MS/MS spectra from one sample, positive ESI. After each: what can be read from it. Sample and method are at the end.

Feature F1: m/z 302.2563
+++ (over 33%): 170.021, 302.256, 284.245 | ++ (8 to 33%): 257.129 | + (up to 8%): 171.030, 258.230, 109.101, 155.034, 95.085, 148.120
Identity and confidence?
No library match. No confident formula. Losses from the precursor: H2O to 284.245. By mass alone: 109.101 C8H13+, 95.085 C7H11+. Retention time: 199 s.

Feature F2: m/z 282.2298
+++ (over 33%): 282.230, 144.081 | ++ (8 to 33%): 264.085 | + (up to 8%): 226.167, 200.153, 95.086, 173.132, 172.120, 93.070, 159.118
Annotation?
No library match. No confident formula. Losses from the precursor: C4H8 to 226.167. Retention time: 200 s.

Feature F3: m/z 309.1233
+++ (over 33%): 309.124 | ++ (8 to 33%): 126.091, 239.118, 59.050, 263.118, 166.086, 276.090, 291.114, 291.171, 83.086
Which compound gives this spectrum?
Likely formula C18H16N2O3 ([M+H]+, ion C18H17N2O3+). Confidence 0.82. Retention time: 202 s.
Peak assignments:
m/z 59.050 C3H7O+
m/z 83.086 C6H11+
m/z 166.086 C9H12NO2+
m/z 239.118 C15H15N2O+
m/z 263.118 C17H15N2O+
m/z 276.090 C17H12N2O2+•
m/z 291.114 C18H15N2O2+
m/z 309.124 C18H17N2O3+ (precursor)

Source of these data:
Source given for the study: environmental samples
Mass spectrometer: Q Exactive
Method: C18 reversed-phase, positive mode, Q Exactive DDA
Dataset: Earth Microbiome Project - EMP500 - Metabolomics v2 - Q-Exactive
